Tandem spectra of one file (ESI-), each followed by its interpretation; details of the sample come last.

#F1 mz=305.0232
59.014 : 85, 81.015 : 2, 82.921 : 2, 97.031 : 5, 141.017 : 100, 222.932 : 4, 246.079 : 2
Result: Likely salt cluster ion: C8H12O8Na3-. (p = 0.96). Eluted at 6.8 min. CE 30.

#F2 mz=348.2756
53.031 : 4, 59.014 : 100 <C2H3O2->, 72.757 : 8, 72.763 : 9, 72.767 : 8, 72.770 : 7, 97.030 : 9 <C5H5O2->, 258.413 : 5
Result: Ion formula probably C18H38NO5-. (p = 0.66). Eluted at 7.5 min. CE 30.
Chance of each structure for C18H39NO5 [M-H]-: 0.24 6-(dodecylamino)hexane-1,2,3,4,5-pentol, CCCCCCCCCCCCNCC(O)C(O)C(O)C(O)CO | 0.76 not listed

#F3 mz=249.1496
59.053 : 4, 80.975 : 3, 90.970 : 4, 97.030 : 6 <C5H5O2->, 166.980 : 6, 205.159 : 25 <C14H21O- (loss of CO2)>, 249.149 : 100 <C15H21O3- precursor>
Result: Ion formula probably C15H21O3-. (p = 0.83). Eluted at 7.9 min. CE 30.
Chance of each structure for C15H22O3 [M-H]-: 0.11 3,5-Di-Tert-Butyl-4-Hydroxybenzoic Acid, CC(C)(C)c1cc(C(=O)O)cc(C(C)(C)C)c1O | 0.89 not listed

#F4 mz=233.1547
59.014 : 5 <C2H3O2->, 97.029 : 1 <C5H5O2->, 102.005 : 1, 188.985 : 1, 233.155 : 100 <C15H21O2- precursor>
Result: C15H21O2-; most likely C15H22O2 as [M-H]-. No structure assigned. (p = 0.83). Eluted at 8.3 min. CE 30.

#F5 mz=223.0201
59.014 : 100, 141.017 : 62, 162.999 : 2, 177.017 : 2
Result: Likely salt cluster ion: C6H9O6Na2-. (p = 0.97). Eluted at 8.5 min. CE 30.

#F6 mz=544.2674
76.044 : 3, 78.959 : 19 <O3P->, 93.130 : 3, 97.031 : 10, 152.996 : 100 <C3H6O5P->, 457.235 : 19 <C23H38O7P- (loss of C3H5NO2)>, 490.068 : 3
Result: A weak lead: LPS 20:4, C26H44NO9P, [M-H]-. (p = 0.54). Eluted at 8.5 min. CE 30.

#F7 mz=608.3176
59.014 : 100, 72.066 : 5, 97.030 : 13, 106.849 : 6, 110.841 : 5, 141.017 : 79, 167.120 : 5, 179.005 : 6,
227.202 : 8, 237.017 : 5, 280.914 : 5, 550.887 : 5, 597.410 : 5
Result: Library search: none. No confident formula. By mass alone: 97.030 C5H5O2-, 59.014 C2H3O2-. Eluted at 8.6 min. CE 30.

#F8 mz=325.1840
97.030 : 1 <C5H5O2->, 183.012 : 3 <C8H7O3S->, 184.020 : 1 <C8H8O3S-•>, 325.184 : 100 <C18H29O3S- precursor>
Result: [M-H]- of C18H30O3S; a weak lead is Dodecylbenzenesulfonic acid, CCCCCCCCCCCCc1ccc(S(=O)(=O)O)cc1 or something close to it. Likely class: Benzene and substituted derivatives. (p = 0.56). Eluted at 8.6 min. CE 30.
Chance of each structure for C18H30O3S [M-H]-: 0.44 Dodecylbenzenesulfonic acid, CCCCCCCCCCCCc1ccc(S(=O)(=O)O)cc1 | 0.13 4-dodecan-3-ylbenzenesulfonic acid, CCCCCCCCCC(CC)c1ccc(S(=O)(=O)O)cc1 | 0.05 2-dodecylbenzenesulfonic acid, CCCCCCCCCCCCc1ccccc1S(=O)(=O)O | 0.04 4-(4,6,8-trimethylnonan-2-yl)benzenesulfonic acid, CC(C)CC(C)CC(C)CC(C)c1ccc(S(=O)(=O)O)cc1 | 0.34 not listed

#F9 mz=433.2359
78.959 : 19 <O3P->, 97.031 : 5 <C5H5O2->, 129.139 : 3, 152.996 : 100 <C3H6O5P->, 242.198 : 3, 245.932 : 3, 433.236 : 6 <C21H38O7P- precursor>
Result: Likely the lipid LPA 18:2 (C21H39O7P, [M-H]-). (p = 0.80). Eluted at 8.7 min. CE 30.

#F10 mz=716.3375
59.014 : 49 <C2H3O2->, 97.029 : 11 <C5H5O2->, 122.078 : 8 <C5H10F2N->, 130.018 : 8, 141.017 : 100 <C4H4F3O2->, 180.233 : 7, 198.236 : 6, 213.025 : 7,
218.162 : 7, 237.114 : 7, 257.917 : 7, 288.695 : 7, 462.912 : 8, 518.627 : 9, 528.167 : 8, 620.013 : 7
Result: Ion formula probably C32H54F3NO11P-. Another ion of the same compound would help confirm this. (p = 0.66). Eluted at 8.8 min. CE 30.

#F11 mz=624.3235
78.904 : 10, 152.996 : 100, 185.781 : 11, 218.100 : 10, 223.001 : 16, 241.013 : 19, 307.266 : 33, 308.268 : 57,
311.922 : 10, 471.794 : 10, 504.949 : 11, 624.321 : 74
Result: A weak lead: LPI 20:2, C29H53O12P, [M-H]-. What was isolated is the M+1 isotope of that ion. (p = 0.75). Eluted at 9.0 min. CE 30.

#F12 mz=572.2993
78.959 : 23 <O3P->, 97.032 : 15, 135.167 : 3, 152.996 : 100 <C3H6O5P->, 485.267 : 14 <C25H42O7P- (loss of C3H5NO2)>, 514.561 : 3, 561.940 : 4
Result: A weak lead: LPS 22:4, C28H48NO9P, [M-H]-. (p = 0.56). Eluted at 9.1 min. CE 30.

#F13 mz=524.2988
78.959 : 24 <O3P->, 140.012 : 2, 152.996 : 100 <C3H6O5P->, 171.006 : 4 <C3H8O6P->, 196.038 : 7 <C5H11NO5P->, 214.049 : 2, 283.241 : 7, 327.233 : 17 <C22H31O2->,
437.268 : 36 <C21H42O7P- (loss of C3H5NO2)>
Result: Likely the lipid LPS 18:0 (C24H48NO9P, [M-H]-). (p = 0.85) The spectrum may be mixed. Eluted at 9.4 min. CE 30.

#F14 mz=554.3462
59.014 : 14 <C2H3O2->, 78.959 : 3, 97.030 : 3, 224.069 : 8 <C7H15NO5P->, 255.233 : 100 <C16H31O2->, 480.310 : 30 <C23H47NO7P- (loss of C3H6O2)>
Result: Likely the lipid LPC 16:0 (C24H50NO7P, [M+CH3COO]-). (p = 0.76). Eluted at 9.5 min. CE 30.

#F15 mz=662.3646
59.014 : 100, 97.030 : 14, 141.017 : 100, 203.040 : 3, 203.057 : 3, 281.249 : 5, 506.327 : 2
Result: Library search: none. No confident formula. By mass alone: 97.030 C5H5O2-, 59.014 C2H3O2-. Eluted at 9.6 min. CE 30.

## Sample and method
Source: Mus musculus
Instrument: Thermo Q Exactive Plus Orbitrap
This injection: strain: N2A Piezo1 knockout cell line; material: Neuro2A cells; method: negative ionization, reversed phase lipidomics; time: 48 hours after transfection; chromatography: Reversed phase; Agilent InfinityLab Poroshell 120 EC-C18 (100 x 3mm,2.7um)
Dataset: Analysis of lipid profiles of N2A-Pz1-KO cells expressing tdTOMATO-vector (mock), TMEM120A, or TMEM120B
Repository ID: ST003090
